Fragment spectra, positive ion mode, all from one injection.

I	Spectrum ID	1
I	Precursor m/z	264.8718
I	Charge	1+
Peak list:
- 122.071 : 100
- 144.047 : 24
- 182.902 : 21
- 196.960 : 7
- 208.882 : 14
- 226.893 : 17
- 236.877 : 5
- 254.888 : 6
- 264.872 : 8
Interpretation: Likely inorganic or metal-containing ion. Retention time: 36 s.

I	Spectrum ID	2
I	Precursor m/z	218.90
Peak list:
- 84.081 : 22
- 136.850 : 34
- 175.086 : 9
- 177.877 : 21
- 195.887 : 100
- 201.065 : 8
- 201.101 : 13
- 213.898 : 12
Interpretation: Likely inorganic or metal-containing ion. Retention time: 39 s.

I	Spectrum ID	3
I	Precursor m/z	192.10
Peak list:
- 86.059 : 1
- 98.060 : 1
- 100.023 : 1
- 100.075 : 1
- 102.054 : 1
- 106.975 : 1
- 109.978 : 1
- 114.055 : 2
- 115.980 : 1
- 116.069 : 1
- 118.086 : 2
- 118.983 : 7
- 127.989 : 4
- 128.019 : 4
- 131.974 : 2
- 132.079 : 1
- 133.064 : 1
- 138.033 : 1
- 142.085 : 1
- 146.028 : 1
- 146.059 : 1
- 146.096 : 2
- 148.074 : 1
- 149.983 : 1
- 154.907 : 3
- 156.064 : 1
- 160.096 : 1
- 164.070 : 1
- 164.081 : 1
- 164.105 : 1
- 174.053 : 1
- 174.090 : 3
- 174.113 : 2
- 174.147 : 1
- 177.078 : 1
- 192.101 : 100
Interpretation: Fragments with one fitting formula: 164.081 C8H10N3O+, 146.096 C10H12N+, 118.086 C5H12NO2+, 114.055 C5H8NO2+, 102.054 C4H8NO2+, 98.060 C5H8NO+, 86.059 C4H8NO+. Retention time: 41 s.

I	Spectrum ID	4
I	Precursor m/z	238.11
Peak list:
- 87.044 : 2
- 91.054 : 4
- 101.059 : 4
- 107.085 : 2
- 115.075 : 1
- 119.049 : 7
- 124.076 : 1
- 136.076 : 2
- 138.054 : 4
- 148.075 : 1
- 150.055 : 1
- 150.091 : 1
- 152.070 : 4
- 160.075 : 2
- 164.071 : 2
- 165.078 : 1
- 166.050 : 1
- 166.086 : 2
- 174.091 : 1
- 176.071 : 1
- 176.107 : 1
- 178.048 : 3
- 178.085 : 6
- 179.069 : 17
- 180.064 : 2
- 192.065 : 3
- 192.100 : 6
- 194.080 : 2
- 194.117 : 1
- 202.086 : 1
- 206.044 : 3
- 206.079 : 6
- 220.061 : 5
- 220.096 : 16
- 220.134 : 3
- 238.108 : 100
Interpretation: Fragments with one fitting formula: 115.075 C6H11O2+, 107.085 C8H11+, 101.059 C5H9O2+, 91.054 C7H7+, 87.044 C4H7O2+. Possible markers: 91.054 (benzyl or tropylium). Retention time: 41 s.

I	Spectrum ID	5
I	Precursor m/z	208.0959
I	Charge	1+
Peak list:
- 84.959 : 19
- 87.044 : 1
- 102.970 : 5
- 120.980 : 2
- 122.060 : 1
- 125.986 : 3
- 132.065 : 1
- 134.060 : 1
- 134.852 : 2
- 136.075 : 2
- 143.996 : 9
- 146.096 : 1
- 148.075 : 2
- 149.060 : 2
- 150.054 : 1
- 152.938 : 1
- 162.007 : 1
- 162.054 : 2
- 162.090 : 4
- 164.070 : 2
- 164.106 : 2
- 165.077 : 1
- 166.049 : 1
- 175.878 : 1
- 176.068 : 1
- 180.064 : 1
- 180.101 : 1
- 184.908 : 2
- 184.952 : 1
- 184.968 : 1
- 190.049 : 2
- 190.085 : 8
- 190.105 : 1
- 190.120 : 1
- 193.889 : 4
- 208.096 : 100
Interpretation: Fragments with one fitting formula: 136.075 C8H10NO+, 122.060 C7H8NO+, 87.044 C4H7O2+. Retention time: 42 s.

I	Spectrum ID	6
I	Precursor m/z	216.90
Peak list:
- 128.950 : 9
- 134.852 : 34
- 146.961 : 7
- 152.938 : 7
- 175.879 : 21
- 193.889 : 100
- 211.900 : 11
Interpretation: Likely inorganic or metal-containing ion. Retention time: 43 s.

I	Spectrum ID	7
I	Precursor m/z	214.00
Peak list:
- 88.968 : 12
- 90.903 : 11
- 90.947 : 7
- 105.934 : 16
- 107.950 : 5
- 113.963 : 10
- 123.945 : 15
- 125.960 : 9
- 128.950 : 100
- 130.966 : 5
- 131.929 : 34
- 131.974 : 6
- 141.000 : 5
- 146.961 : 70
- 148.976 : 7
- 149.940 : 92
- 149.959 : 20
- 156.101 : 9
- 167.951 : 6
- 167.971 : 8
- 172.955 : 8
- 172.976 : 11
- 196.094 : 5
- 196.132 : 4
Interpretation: Likely inorganic or metal-containing ion. Retention time: 44 s.

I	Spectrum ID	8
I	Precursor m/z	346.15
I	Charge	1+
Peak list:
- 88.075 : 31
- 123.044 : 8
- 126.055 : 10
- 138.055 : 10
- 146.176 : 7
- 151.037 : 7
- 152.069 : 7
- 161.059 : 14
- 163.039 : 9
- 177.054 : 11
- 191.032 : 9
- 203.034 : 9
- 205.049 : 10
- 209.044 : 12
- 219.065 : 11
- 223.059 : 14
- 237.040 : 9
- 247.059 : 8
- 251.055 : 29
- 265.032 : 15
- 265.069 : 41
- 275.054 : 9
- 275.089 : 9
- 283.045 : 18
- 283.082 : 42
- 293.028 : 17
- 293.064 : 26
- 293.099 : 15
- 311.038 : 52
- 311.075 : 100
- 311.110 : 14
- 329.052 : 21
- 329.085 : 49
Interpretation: Fragments with one fitting formula: 138.055 C7H8NO2+, 126.055 C6H8NO2+, 123.044 C7H7O2+, 88.075 C4H10NO+. Retention time: 44 s.

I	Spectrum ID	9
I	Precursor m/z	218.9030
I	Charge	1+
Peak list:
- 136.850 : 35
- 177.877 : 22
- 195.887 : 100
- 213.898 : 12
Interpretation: Likely inorganic or metal-containing ion. Retention time: 45 s.

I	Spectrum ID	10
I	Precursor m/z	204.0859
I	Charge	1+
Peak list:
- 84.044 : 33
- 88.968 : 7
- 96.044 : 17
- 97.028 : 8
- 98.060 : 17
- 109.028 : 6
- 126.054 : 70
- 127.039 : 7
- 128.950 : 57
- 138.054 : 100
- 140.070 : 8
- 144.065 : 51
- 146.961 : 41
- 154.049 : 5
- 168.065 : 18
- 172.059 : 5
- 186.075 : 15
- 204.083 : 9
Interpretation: Fragments with one fitting formula: 144.065 C6H10NO3+, 140.070 C7H10NO2+, 138.054 C7H8NO2+, 127.039 C6H7O3+, 126.054 C6H8NO2+, 98.060 C5H8NO+, 97.028 C5H5O2+, 96.044 C5H6NO+, 84.044 C4H6NO+. Possible markers: 84.044 (glutamate or glutamine fragment). Retention time: 45 s.

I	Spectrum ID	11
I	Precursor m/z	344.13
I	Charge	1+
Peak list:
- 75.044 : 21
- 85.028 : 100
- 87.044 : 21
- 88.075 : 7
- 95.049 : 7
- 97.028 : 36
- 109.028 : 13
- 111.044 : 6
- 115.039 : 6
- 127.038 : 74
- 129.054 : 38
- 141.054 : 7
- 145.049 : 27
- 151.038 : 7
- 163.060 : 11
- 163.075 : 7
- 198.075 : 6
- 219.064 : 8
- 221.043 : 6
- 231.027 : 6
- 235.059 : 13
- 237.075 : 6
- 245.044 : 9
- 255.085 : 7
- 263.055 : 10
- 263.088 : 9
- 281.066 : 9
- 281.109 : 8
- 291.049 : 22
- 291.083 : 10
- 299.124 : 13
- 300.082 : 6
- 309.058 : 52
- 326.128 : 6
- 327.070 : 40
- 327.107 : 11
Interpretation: Fragments with one fitting formula: 145.049 C6H9O4+, 141.054 C7H9O3+, 129.054 C6H9O3+, 127.038 C6H7O3+, 115.039 C5H7O3+, 111.044 C6H7O2+, 109.028 C6H5O2+, 97.028 C5H5O2+, 95.049 C6H7O+, 88.075 C4H10NO+, 87.044 C4H7O2+, 85.028 C4H5O2+, 75.044 C3H7O2+. Retention time: 46 s.

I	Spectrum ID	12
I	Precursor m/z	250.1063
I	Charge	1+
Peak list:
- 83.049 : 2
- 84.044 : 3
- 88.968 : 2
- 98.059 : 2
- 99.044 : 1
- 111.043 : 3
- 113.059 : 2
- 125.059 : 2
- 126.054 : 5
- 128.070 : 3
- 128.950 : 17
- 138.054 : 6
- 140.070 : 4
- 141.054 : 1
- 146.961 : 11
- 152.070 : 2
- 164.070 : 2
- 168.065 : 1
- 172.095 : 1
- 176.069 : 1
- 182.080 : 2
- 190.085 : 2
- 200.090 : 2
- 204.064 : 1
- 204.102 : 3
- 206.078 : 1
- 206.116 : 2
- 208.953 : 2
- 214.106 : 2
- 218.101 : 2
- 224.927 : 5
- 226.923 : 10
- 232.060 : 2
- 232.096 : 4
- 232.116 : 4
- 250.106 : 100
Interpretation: Fragments with one fitting formula: 168.065 C8H10NO3+, 152.070 C8H10NO2+, 140.070 C7H10NO2+, 138.054 C7H8NO2+, 128.070 C6H10NO2+, 126.054 C6H8NO2+, 125.059 C7H9O2+, 113.059 C6H9O2+, 111.043 C6H7O2+, 99.044 C5H7O2+, 98.059 C5H8NO+, 84.044 C4H6NO+, 83.049 C5H7O+. Possible markers: 84.044 (glutamate or glutamine fragment). Retention time: 47 s.

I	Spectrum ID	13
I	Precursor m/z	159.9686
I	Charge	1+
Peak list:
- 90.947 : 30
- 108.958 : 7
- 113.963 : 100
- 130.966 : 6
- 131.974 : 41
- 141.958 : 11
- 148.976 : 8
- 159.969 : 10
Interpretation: Likely inorganic or metal-containing ion. Retention time: 49 s.

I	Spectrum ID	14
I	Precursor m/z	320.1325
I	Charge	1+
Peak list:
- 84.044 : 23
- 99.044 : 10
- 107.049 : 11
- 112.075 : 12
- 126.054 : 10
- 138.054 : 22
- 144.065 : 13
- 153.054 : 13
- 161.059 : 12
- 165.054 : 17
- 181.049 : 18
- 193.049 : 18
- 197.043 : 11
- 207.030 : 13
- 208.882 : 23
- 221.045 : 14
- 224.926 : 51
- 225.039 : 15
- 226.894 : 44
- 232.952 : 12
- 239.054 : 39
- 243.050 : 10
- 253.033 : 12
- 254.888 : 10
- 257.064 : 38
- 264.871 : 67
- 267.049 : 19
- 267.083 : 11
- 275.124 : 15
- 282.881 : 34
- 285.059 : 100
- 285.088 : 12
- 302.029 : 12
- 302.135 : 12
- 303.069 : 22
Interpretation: Fragments with one fitting formula: 153.054 C8H9O3+, 144.065 C6H10NO3+, 138.054 C7H8NO2+, 126.054 C6H8NO2+, 112.075 C6H10NO+, 107.049 C7H7O+, 99.044 C5H7O2+, 84.044 C4H6NO+. Possible markers: 84.044 (glutamate or glutamine fragment). Retention time: 49 s.

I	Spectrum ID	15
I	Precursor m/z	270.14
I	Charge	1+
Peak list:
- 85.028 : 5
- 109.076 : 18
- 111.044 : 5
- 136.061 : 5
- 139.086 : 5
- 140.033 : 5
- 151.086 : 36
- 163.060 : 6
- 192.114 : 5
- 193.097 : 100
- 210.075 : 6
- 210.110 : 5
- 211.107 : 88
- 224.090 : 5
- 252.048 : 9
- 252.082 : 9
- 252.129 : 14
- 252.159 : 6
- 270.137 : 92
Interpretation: Unassigned. Retention time: 55 s.

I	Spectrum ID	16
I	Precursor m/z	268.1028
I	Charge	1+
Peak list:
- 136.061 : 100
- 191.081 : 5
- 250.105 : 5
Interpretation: Fragments with one fitting formula: 136.061 C5H6N5+. Possible markers: 136.061 (protonated adenine). Retention time: 56 s.

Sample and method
Source given for the study: environmental samples
Instrument: Q Exactive
This injection: extract: solid phase extraction (PPL), methanol; material: soil dissolved organic matter; method: C18 reverse phase, positive mode, Q Exactive
Dataset: Soil DOM
Accession: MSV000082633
